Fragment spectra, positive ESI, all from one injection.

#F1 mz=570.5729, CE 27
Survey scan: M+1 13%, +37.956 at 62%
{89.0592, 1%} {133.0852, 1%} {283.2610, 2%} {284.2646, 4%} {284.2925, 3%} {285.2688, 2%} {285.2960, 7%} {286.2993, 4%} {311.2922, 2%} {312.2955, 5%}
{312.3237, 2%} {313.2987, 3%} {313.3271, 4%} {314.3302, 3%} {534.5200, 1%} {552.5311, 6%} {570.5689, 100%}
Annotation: Tentative composition C36H74NO3+. What was isolated is the M+2 isotope of that ion. Retention time: 708 s.

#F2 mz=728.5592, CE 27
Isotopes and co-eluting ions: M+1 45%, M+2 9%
{85.1007, 22%}(C6H13+) {99.1163, 4%}(C7H15+) {208.2045, 12%}(C14H26N+) {304.2612, 5%}(C20H34NO+) {587.5358, 100%}(C39H71O3+)
Annotation: Tentatively the lipid PE O-36:3 (C41H78NO7P, [M+H]+). (p = 0.54). Retention time: 702 s.

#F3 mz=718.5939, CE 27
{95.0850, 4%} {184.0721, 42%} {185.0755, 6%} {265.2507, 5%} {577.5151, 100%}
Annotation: Ion formula C40H82N2O6P+; adduct and structure open. What was isolated is the M+1 isotope of that ion. The spectrum may be mixed. Retention time: 699 s.

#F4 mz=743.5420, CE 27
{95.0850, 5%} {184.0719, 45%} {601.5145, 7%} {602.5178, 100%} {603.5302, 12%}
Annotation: Tentative composition C41H77NO8P+. What was isolated is the M+1 isotope of that ion. Retention time: 705 s.

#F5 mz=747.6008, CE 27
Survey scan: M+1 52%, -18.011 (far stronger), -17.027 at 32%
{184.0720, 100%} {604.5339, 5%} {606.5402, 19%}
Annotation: Ranked ion formulas (unconfirmed): C41H84N2O7P+ (96% of fragment height). If right, neutral C41H83N2O7P, [M+H]+. If C41H84N2O7P+: peaks explained: 606.5402 C38H72NO4+, 184.0720 C5H15NO4P+. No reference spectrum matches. Retention time: 704 s.

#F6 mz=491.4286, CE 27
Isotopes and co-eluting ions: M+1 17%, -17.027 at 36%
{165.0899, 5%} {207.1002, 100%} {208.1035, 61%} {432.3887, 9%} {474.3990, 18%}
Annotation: alpha-TOCHOPHERYL ACETATE, CC(=O)Oc1c(C)c(C)c2c(c1C)CCC(C)(CCCC(C)CCCC(C)CCCC(C)C)O2 or a close isomer (C31H52O3, [M+NH4]+). Likely class: Prenol lipids. What was isolated is the M+1 isotope of that ion. (p = 0.93). Retention time: 708 s.

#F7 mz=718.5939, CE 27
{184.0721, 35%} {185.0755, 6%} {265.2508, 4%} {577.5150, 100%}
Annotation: Ion formula C40H82N2O6P+; adduct and structure open. What was isolated is the M+1 isotope of that ion. The spectrum may be mixed. Retention time: 706 s.

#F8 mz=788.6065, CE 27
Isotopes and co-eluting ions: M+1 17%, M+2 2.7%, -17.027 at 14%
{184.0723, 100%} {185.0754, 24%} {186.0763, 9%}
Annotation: Ion formula C44H85NO8P+; adduct and structure open. Likely class: Glycerophospholipids. What was isolated is the M+2 isotope of that ion. (p = 0.92). Retention time: 708 s.

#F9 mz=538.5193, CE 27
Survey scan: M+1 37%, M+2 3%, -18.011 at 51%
{196.2046, 9%}(C13H26N+) {208.2045, 100%}(C14H26N+) {226.2149, 13%}(C14H28NO+) {236.2356, 5%}(C16H30N+) {520.5053, 8%}(C34H66NO2+ loss of H2O)
Annotation: Tentatively the lipid Cer 34:1;O2 (C34H67NO3, [M+H]+). (p = 0.70). Retention time: 699 s.

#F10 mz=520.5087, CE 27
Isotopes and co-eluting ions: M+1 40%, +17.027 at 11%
{196.2046, 10%}(C13H26N+) {208.2045, 100%}(C14H26N+) {226.2150, 14%}(C14H28NO+) {236.2358, 4%}(C16H30N+) {520.5053, 6%}(C34H66NO2+ (precursor))
Annotation: Probably Cer 34:1;O2, C34H67NO3, as [M+H-H2O]+. (p = 0.78). Retention time: 701 s.

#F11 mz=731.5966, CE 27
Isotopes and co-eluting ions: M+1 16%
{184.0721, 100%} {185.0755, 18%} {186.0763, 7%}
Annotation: Probably SM 36:2;O2, C41H81N2O6P, as [M+H]+. What was isolated is the M+2 isotope of that ion. (p = 0.83). Retention time: 702 s.

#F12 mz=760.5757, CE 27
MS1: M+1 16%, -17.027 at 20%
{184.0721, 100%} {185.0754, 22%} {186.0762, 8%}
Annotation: Lipid PC 34:2 (C42H80NO8P, [M+H]+); chains and positions are not fixed. What was isolated is the M+2 isotope of that ion. (p = 0.92). Retention time: 698 s.

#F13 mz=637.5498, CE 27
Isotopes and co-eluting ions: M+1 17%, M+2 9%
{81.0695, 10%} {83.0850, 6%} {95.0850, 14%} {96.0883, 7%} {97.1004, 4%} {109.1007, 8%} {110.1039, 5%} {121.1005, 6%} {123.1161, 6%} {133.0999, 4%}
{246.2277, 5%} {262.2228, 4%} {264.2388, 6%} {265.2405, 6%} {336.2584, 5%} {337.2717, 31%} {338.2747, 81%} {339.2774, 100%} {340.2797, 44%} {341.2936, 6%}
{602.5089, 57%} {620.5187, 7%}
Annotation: Neutral losses: H2O + NH3 to 602.5089. Fragments with one fitting formula: 123.1161 C9H15+, 121.1005 C9H13+, 109.1007 C8H13+, 95.0850 C7H11+, 83.0850 C6H11+, 81.0695 C6H9+. No formula scored well. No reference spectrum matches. Retention time: 704 s.

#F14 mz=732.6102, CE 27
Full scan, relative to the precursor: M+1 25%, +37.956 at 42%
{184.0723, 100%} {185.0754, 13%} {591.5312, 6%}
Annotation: Ion formula C41H84N2O6P+; adduct and structure open. Likely class: Sphingolipids. What was isolated is the M+1 isotope of that ion. (p = 0.98). Retention time: 707 s.

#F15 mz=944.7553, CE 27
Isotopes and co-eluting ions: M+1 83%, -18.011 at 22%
{81.0695, 60%}(C6H9+) {93.0694, 41%}(C7H9+) {95.0851, 84%}(C7H11+) {99.0799, 22%}(C6H11O+) {107.0849, 34%}(C8H11+) {109.1006, 60%}(C8H13+) {121.1003, 44%}(C9H13+) {123.1161, 23%}(C9H15+) {133.1005, 29%}(C10H13+) {135.1160, 55%}(C10H15+)
{147.1159, 40%}(C11H15+) {149.1316, 36%}(C11H17+) {161.1313, 31%}(C12H17+) {163.1473, 25%}(C12H19+) {179.1418, 28%}(C12H19O+) {243.2089, 33%}(C18H27+) {261.2193, 65%}(C18H29O+) {275.1981, 23%}(C18H27O2+) {277.2142, 100%}(C18H29O2+) {279.2300, 63%}(C18H31O2+)
{293.2089, 59%}(C18H29O3+) {295.2259, 23%}(C18H31O3+) {337.2713, 28%}(C21H37O3+) {491.3701, 23%}(C30H51O5+) {599.4998, 20%}(C39H67O4+) {613.4791, 34%}(C39H65O5+) {615.4940, 86%}(C39H67O5+) {631.4878, 54%}(C39H67O6+)
Annotation: Tentative composition C57H102NO9+. Retention time: 701 s.

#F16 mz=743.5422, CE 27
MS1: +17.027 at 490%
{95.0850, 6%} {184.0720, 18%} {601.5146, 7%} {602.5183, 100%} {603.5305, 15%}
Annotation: Ion formula C41H77NO8P+; adduct and structure open. What was isolated is the M+1 isotope of that ion. Retention time: 699 s.

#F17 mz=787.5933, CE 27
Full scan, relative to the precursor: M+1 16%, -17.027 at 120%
{184.0720, 100%}(C5H15NO4P+) {185.0755, 30%} {186.0763, 19%}
Annotation: Tentatively the lipid PE 38:3 (C43H80NO8P, [M+NH4]+). Another ion of the same compound would help confirm this. (p = 0.56). Retention time: 702 s.

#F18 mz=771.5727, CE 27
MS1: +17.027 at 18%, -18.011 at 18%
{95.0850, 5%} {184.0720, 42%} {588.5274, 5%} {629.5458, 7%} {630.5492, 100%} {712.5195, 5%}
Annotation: Ion formula C43H81NO8P+; adduct and structure open. What was isolated is the M+1 isotope of that ion. Retention time: 704 s.

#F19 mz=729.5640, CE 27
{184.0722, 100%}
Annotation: Tentative composition C41H79NO7P+. What was isolated is the M+1 isotope of that ion. (p = 0.66) The spectrum may be mixed. Retention time: 705 s.

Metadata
Organism: Helicoverpa armigera
Mass spectrometer: Thermo Fusion Tribrid Orbitrap
Time: early response (0.5-6 h)
Method: positive mode
Material: whole larvae
Treatment: artificial diet (control)
Medium: artificial diet
Run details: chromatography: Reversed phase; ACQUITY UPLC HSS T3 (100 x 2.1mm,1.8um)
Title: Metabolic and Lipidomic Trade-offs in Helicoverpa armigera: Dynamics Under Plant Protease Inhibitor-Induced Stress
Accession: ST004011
